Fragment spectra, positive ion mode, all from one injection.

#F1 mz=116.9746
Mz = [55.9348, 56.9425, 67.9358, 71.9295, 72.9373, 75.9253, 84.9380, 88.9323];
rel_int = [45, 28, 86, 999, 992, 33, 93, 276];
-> Likely inorganic or metal-containing ion. Confidence 0.80.

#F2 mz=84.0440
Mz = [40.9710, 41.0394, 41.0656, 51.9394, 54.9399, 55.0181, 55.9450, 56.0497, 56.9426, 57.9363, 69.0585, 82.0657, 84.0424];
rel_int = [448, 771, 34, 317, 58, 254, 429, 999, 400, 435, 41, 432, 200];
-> Best ion formula, uncertain: C4H6NO+. The call may need more than this one scan.

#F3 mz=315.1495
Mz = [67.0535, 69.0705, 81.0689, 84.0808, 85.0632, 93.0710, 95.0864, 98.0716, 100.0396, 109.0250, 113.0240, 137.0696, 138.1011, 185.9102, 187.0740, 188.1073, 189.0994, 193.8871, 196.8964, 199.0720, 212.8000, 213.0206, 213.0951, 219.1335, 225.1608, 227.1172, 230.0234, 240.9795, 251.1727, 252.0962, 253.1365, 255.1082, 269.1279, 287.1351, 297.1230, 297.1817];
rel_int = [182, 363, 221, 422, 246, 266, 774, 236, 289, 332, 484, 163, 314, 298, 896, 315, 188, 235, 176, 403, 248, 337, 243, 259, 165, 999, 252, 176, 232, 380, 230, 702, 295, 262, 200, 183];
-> Fragments with one fitting formula: 113.0240 C5H5O3+, 100.0396 C4H6NO2+, 95.0864 C7H11+, 84.0808 C5H10N+, 69.0705 C5H9+. Possible markers: 84.0808 (lysine or pipecolate immonium).

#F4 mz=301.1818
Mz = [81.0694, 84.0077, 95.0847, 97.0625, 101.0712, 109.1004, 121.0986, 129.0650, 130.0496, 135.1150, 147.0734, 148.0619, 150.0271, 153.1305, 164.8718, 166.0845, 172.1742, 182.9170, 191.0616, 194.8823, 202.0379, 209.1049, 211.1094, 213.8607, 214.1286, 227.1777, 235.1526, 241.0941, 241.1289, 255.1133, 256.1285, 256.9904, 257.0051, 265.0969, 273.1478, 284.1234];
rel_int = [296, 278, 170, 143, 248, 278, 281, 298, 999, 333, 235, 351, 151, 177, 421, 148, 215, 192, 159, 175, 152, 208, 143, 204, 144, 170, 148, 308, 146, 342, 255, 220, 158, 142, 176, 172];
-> Fragments with one fitting formula: 101.0712 C4H9N2O+, 84.0077 C3H2NO2+, 81.0694 C6H9+.

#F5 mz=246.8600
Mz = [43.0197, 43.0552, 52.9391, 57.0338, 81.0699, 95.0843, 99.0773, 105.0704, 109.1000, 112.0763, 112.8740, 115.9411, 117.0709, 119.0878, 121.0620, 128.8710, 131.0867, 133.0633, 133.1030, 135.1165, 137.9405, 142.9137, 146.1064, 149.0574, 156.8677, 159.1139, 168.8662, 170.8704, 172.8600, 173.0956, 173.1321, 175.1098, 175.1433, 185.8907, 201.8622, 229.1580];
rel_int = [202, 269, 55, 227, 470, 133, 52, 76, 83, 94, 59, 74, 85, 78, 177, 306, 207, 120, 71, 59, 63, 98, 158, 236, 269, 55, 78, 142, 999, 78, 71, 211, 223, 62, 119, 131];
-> Losses from the precursor: C2H2O3 to 172.8600. Fragments with one fitting formula: 43.0552 C3H7+.

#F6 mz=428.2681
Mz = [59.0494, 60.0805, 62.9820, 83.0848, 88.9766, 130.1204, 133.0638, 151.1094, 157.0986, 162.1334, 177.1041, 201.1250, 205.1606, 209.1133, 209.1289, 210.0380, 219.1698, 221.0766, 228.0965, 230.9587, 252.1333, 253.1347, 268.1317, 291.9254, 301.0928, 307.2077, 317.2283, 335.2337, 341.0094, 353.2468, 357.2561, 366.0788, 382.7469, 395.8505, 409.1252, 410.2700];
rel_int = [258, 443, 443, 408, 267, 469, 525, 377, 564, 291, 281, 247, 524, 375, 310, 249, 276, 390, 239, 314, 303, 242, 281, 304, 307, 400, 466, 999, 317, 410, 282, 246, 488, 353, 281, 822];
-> Fragments with one fitting formula: 83.0848 C6H11+, 60.0805 C3H10N+, 59.0494 C3H7O+.

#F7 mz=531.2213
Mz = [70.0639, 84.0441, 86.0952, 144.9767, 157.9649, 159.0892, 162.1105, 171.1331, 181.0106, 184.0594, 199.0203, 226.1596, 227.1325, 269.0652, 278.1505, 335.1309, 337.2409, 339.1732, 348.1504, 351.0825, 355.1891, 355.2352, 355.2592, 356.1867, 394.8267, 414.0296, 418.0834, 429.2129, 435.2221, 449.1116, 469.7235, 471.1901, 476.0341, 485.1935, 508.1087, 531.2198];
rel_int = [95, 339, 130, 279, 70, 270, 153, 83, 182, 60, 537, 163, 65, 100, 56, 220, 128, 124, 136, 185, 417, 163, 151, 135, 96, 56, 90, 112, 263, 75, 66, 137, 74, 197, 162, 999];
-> Losses from the precursor: C6H8O6 to 355.1891. Fragments with one fitting formula: 86.0952 C5H12N+, 84.0441 C4H6NO+, 70.0639 C4H8N+. Possible markers: 86.0952 (leucine or isoleucine immonium), 84.0441 (glutamate or glutamine fragment), 70.0639 (proline immonium).

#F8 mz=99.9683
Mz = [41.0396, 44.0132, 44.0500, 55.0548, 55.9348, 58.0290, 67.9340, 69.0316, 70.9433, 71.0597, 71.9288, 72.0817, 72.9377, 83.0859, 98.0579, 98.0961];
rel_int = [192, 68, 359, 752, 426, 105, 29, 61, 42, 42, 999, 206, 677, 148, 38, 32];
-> Unassigned.

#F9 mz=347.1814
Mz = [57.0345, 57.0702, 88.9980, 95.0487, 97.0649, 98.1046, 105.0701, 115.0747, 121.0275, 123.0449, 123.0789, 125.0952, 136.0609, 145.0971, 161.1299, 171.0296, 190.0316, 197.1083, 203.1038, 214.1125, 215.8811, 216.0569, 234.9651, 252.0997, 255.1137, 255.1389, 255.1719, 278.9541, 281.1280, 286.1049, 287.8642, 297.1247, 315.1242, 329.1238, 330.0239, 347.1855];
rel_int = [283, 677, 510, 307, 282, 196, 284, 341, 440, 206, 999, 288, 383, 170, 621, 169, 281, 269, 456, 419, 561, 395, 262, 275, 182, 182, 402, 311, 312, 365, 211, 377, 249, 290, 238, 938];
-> Fragments with one fitting formula: 123.0449 C7H7O2+, 105.0701 C8H9+, 57.0702 C4H9+, 57.0345 C3H5O+.

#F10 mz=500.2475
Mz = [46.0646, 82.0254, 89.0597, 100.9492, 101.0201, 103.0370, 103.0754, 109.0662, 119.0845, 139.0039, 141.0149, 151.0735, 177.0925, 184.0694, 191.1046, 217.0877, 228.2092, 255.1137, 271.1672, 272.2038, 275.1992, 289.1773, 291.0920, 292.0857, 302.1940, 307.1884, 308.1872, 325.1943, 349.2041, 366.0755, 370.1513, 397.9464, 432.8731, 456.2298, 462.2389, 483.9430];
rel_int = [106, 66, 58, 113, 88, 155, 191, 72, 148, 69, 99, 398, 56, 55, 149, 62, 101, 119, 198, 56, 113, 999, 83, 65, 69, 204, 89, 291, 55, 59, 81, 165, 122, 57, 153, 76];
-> Fragments with one fitting formula: 89.0597 C4H9O2+, 46.0646 C2H8N+.

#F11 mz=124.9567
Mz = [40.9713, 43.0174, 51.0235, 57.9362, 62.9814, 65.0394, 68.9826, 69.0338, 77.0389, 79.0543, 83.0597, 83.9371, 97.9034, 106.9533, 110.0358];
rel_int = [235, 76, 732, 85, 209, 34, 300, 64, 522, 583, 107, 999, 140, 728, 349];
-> Unassigned.

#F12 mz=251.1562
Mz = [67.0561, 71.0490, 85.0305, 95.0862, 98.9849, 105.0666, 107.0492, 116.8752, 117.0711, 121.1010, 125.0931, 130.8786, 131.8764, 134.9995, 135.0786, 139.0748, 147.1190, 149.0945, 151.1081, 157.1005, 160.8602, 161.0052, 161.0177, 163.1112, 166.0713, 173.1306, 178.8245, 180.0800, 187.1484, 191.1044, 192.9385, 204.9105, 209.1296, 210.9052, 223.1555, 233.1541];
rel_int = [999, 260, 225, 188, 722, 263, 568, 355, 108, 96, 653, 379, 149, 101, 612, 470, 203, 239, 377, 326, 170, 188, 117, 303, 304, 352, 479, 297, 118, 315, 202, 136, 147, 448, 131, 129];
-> Fragments with one fitting formula: 121.1010 C9H13+, 95.0862 C7H11+.

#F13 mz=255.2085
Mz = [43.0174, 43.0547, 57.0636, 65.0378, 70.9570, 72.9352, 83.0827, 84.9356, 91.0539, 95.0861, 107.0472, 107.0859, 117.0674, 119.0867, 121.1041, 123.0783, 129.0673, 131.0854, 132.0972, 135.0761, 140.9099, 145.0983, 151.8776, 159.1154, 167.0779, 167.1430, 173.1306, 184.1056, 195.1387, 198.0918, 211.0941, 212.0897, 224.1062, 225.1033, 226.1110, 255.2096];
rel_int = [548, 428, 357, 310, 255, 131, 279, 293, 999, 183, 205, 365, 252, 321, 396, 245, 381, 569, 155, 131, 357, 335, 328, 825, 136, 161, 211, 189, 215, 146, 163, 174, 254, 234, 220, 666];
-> Fragments with one fitting formula: 107.0859 C8H11+, 95.0861 C7H11+, 91.0539 C7H7+, 43.0547 C3H7+, 43.0174 C2H3O+. Possible markers: 91.0539 (benzyl or tropylium).

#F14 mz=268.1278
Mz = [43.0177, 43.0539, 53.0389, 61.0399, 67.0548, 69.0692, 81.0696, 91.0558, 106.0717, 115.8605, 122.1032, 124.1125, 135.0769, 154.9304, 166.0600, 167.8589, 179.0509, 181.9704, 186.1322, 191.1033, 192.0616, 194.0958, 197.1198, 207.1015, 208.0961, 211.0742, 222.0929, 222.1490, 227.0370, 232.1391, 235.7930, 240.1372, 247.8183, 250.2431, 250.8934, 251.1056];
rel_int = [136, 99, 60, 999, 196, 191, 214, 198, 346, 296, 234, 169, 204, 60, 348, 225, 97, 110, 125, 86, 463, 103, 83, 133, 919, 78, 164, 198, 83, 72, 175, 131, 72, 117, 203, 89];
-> Fragments with one fitting formula: 124.1125 C8H14N+, 81.0696 C6H9+, 69.0692 C5H9+, 67.0548 C5H7+, 53.0389 C4H5+, 43.0539 C3H7+, 43.0177 C2H3O+.

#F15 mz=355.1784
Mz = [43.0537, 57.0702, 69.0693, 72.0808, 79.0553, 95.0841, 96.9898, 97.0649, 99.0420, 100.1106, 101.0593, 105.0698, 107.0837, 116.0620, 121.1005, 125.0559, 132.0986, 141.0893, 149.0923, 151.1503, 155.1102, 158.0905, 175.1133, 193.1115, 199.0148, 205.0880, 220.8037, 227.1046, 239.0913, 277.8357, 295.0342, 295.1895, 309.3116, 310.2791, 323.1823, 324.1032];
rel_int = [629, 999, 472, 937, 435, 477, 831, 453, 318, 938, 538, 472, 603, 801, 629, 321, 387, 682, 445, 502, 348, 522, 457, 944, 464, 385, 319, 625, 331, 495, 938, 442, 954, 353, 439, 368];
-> Losses from the precursor: C6H12O6 to 175.1133. Fragments with one fitting formula: 105.0698 C8H9+, 79.0553 C6H7+, 72.0808 C4H10N+, 69.0693 C5H9+, 57.0702 C4H9+, 43.0537 C3H7+.

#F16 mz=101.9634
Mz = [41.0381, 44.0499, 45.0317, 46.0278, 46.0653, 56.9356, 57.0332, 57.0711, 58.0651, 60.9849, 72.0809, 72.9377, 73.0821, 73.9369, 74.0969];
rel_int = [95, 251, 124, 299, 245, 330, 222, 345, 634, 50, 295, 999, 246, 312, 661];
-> No confident match or formula.

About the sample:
Organism: Homo sapiens
Mass spectrometer: 6545 Q-TOF LC/MS
Data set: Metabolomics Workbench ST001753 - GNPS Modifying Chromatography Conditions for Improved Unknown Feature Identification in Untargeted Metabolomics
